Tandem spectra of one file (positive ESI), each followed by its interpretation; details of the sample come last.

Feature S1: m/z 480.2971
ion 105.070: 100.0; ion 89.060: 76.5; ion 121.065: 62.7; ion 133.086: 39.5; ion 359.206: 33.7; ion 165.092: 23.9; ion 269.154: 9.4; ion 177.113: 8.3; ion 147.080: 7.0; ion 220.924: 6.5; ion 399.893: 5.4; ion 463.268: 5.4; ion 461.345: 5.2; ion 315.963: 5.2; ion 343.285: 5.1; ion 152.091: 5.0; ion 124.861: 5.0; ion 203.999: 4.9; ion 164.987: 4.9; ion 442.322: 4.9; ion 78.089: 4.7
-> Ion C26H42NO7+, likely [M+NH4]+ of C26H38O7; structure open. Estimated probability 0.83. tR 14.3 min.
Assigned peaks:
  105.070: C8H9+
  121.065: C8H9O+
  147.080: C10H11O+
  165.092: C10H13O2+
  343.285: C20H39O4+

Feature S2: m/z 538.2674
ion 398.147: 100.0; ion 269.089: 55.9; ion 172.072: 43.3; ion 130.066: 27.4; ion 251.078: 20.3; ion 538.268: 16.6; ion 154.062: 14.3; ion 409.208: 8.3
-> Fragments with one fitting formula: 172.072 C6H10N3O3+, 154.062 C6H8N3O2+, 130.066 C9H8N+. Ranked ion formulas (unconfirmed): C28H36N5O6+ 0.16. tR 14.3 min.

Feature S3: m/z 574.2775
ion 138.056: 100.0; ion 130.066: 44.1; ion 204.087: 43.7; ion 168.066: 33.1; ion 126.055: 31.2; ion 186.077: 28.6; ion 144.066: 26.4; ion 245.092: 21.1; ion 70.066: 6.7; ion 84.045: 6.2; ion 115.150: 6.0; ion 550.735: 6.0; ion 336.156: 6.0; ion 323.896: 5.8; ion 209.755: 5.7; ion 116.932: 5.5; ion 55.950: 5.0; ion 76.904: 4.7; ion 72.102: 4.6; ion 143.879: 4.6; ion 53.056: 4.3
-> Ion C29H40N3O9+, likely [M+H]+ of C29H39N3O9; structure open. Estimated probability 0.74. tR 14.5 min.
Assigned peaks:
  70.066: C4H8N+
  84.045: C4H6NO+
  126.055: C6H8NO2+
  130.066: C9H8N+
  138.056: C7H8NO2+
  144.066: C6H10NO3+
  168.066: C8H10NO3+
  186.077: C8H12NO4+
  204.087: C8H14NO5+
  245.092: C13H13N2O3+
  336.156: C16H22N3O5+

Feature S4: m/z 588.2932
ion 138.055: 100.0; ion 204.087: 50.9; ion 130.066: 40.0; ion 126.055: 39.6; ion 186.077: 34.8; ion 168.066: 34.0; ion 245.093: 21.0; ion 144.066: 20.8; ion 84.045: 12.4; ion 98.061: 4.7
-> Ion formula probably C30H42N3O9+. Estimated probability 0.79. tR 14.9 min.
Assigned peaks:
  84.045: C4H6NO+
  98.061: C5H8NO+
  126.055: C6H8NO2+
  130.066: C9H8N+
  138.055: C7H8NO2+
  144.066: C6H10NO3+
  168.066: C8H10NO3+
  186.077: C8H12NO4+
  204.087: C8H14NO5+
  245.093: C13H13N2O3+

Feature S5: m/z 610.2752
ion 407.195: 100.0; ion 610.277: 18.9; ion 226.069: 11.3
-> Ion formula probably C30H41N3NaO9+. Another ion of the same compound would help confirm this. Estimated probability 0.77. tR 15.0 min.
Assigned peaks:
  226.069: C8H13NNaO5+
  407.195: C22H28N2NaO4+
  610.277: precursor

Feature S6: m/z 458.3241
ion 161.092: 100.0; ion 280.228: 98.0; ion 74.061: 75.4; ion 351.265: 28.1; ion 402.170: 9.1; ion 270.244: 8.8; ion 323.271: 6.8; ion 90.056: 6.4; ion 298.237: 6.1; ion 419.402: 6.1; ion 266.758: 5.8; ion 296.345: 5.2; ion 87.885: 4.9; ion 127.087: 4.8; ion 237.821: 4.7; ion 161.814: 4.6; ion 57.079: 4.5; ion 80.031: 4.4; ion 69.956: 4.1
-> Fragments with one fitting formula: 161.092 C6H13N2O3+, 90.056 C3H8NO2+. tR 15.3 min.

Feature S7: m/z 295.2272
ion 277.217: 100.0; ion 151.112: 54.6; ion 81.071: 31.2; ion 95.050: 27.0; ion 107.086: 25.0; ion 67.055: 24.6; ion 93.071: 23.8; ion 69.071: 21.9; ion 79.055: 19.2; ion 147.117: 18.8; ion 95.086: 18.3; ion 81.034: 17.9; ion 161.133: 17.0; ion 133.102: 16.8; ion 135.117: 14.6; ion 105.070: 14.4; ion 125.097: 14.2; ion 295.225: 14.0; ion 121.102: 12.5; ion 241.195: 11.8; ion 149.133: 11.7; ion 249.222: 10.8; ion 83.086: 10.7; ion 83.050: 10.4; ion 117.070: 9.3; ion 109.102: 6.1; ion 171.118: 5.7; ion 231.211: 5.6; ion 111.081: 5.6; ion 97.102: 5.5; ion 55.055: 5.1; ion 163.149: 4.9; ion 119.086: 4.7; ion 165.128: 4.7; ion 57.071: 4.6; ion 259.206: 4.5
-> Tentatively the lipid FA 18:3;O (C18H30O3, [M+H]+). Estimated probability 0.55. tR 15.5 min.
Assigned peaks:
  55.055: C4H7+
  57.071: C4H9+
  67.055: C5H7+
  69.071: C5H9+
  79.055: C6H7+
  81.034: C5H5O+
  81.071: C6H9+
  83.050: C5H7O+
  83.086: C6H11+
  93.071: C7H9+
  95.050: C6H7O+
  95.086: C7H11+
  97.102: C7H13+
  105.070: C8H9+
  107.086: C8H11+
  109.102: C8H13+
  111.081: C7H11O+
  117.070: C9H9+
  119.086: C9H11+
  121.102: C9H13+
  125.097: C8H13O+
  133.102: C10H13+
  135.117: C10H15+
  147.117: C11H15+
  149.133: C11H17+
  151.112: C10H15O+
  161.133: C12H17+
  163.149: C12H19+
  165.128: C11H17O+
  231.211: C17H27+ loss of CH2O2 + H2O
  241.195: C18H25+ loss of 3 H2O
  249.222: C17H29O+ loss of CH2O2
  259.206: C18H27O+ loss of 2 H2O
  277.217: C18H29O2+ loss of H2O
  295.225: precursor

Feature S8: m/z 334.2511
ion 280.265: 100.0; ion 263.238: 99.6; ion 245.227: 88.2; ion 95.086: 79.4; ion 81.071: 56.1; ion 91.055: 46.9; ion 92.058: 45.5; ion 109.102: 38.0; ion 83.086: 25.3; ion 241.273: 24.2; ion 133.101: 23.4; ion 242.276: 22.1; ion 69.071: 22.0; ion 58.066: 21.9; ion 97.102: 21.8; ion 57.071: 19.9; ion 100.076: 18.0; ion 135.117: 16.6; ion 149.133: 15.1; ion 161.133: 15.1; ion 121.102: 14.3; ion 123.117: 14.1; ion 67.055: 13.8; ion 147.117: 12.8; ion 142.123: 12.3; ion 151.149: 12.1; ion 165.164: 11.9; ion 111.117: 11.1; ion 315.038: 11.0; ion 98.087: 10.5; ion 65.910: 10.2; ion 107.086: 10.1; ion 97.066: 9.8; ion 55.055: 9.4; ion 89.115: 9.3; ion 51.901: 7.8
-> Fragments with one fitting formula: 165.164 C12H21+, 161.133 C12H17+, 151.149 C11H19+, 149.133 C11H17+, 147.117 C11H15+, 142.123 C8H16NO+, 135.117 C10H15+, 133.101 C10H13+, 123.117 C9H15+, 121.102 C9H13+, 111.117 C8H15+, 109.102 C8H13+, 107.086 C8H11+, 100.076 C5H10NO+, 97.102 C7H13+, 97.066 C6H9O+, 95.086 C7H11+, 91.055 C7H7+, 83.086 C6H11+, 81.071 C6H9+. tR 15.7 min.

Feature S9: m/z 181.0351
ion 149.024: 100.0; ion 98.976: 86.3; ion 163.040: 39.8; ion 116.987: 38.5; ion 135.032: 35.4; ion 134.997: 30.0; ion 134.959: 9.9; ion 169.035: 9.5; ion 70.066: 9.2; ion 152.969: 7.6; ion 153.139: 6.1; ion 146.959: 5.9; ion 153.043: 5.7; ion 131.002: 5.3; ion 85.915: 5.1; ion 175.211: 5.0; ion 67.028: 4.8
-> Unknown. tR 15.7 min.

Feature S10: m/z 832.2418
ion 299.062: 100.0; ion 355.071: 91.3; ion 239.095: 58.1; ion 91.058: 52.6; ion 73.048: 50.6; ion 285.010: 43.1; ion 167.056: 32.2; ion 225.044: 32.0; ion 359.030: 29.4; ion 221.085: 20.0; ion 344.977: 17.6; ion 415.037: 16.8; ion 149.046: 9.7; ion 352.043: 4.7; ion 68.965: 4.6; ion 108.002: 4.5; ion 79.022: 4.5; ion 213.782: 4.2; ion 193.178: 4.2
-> Likely siloxane background ion. Estimated probability 0.95. tR 18.2 min.

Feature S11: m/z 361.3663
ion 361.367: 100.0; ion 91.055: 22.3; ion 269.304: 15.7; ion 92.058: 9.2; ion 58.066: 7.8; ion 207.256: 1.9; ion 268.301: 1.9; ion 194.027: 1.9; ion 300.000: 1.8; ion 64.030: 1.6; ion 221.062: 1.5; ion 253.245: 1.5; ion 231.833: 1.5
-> Cetalkonium, CCCCCCCCCCCCCCCC[N+](C)(C)Cc1ccccc1 or a close isomer (C25H46N, [M]+). Class: Benzene and substituted derivatives. The selected precursor is its M+1 isotope peak. Estimated probability 0.90. tR 18.2 min.

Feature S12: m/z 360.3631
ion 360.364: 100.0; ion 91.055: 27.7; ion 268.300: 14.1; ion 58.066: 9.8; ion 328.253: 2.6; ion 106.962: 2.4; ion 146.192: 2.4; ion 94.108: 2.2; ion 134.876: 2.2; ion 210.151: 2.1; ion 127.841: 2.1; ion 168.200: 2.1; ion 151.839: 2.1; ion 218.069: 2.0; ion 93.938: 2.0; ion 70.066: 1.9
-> Likely Cetalkonium, CCCCCCCCCCCCCCCC[N+](C)(C)Cc1ccccc1 or a close isomer (C25H46N, [M]+). Class: Benzene and substituted derivatives. A better scan would help confirm this. Estimated probability 0.84. tR 19.9 min.
Candidates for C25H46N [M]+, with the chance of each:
  Cetalkonium, CCCCCCCCCCCCCCCC[N+](C)(C)Cc1ccccc1 84%
  something else 16%
Assigned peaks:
  58.066: C3H8N+
  70.066: C4H8N+
  91.055: C7H7+
  268.300: C18H38N+ loss of C7H8
  360.364: precursor

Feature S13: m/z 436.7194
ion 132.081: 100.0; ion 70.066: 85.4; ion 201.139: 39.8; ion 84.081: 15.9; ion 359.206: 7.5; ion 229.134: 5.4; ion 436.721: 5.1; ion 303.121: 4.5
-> Fragments with one fitting formula: 132.081 C9H10N+, 84.081 C5H10N+. tR 20.8 min.

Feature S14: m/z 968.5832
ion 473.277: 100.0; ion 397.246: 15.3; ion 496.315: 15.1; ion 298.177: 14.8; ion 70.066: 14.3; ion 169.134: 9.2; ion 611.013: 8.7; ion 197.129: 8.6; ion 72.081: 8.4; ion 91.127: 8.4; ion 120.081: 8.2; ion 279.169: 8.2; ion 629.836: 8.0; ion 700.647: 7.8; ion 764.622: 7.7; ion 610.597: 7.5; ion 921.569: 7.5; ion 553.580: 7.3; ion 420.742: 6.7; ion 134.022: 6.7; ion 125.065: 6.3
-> Ion formula probably C49H78N9O11+. Estimated probability 0.79. tR 21.0 min.
Assigned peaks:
  70.066: C4H8N+
  72.081: C4H10N+
  120.081: C8H10N+
  169.134: C9H17N2O+
  197.129: C10H17N2O2+
  279.169: C11H19N8O+
  298.177: C14H24N3O4+

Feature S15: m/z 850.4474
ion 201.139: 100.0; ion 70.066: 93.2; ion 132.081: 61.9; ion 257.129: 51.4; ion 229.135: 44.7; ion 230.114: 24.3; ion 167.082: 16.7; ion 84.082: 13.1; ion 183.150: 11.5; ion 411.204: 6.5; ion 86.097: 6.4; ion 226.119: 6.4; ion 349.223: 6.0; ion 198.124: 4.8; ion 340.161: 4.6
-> Ion formula probably C42H60N9O10+. Estimated probability 0.51. tR 21.0 min.
Assigned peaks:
  70.066: C4H8N+
  84.082: C5H10N+
  86.097: C5H12N+
  132.081: C9H10N+
  167.082: C8H11N2O2+
  183.150: C10H19N2O+
  198.124: C9H16N3O2+
  201.139: C13H17N2+
  226.119: C10H16N3O3+
  229.135: C14H17N2O+
  230.114: C9H16N3O4+
  257.129: C15H17N2O2+
  340.161: C13H26NO9+
  349.223: C17H33O7+

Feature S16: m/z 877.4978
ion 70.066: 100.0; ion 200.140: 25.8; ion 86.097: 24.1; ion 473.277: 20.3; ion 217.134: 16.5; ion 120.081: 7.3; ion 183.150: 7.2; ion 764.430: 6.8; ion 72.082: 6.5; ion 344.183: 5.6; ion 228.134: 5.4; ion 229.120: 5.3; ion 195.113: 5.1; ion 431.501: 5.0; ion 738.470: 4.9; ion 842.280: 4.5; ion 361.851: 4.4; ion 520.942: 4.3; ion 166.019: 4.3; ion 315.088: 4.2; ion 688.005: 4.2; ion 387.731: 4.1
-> Fragments with one fitting formula: 120.081 C8H10N+, 86.097 C5H12N+. tR 21.1 min.

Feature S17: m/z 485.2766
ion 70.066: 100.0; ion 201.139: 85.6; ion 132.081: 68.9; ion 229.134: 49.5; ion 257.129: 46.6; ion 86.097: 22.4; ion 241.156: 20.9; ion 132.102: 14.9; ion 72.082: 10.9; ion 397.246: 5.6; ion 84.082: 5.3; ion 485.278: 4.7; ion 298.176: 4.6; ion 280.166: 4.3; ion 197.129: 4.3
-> Ion C26H37N4O5+, likely [M+H]+ of C26H36N4O5; structure open. Class: Carboxylic acids and derivatives. Estimated probability 0.83. tR 21.1 min.
Assigned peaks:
  70.066: C4H8N+
  72.082: C4H10N+
  84.082: C5H10N+
  86.097: C5H12N+
  132.081: C9H10N+
  132.102: C6H14NO2+
  197.129: C10H17N2O2+
  201.139: C13H17N2+
  229.134: C14H17N2O+
  241.156: C12H21N2O3+
  257.129: C15H17N2O2+
  280.166: C14H22N3O3+
  298.176: C14H24N3O4+
  397.246: C19H33N4O5+ loss of C7H4
  485.278: precursor

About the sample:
Organism or sample type: Bacillus simplex
MS platform: Q Exactive
Preparation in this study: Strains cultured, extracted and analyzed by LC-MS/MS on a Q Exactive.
Run details: strain: TAGEM15-70-B13
Data set: Tiny Earth JGI strains Batch 1
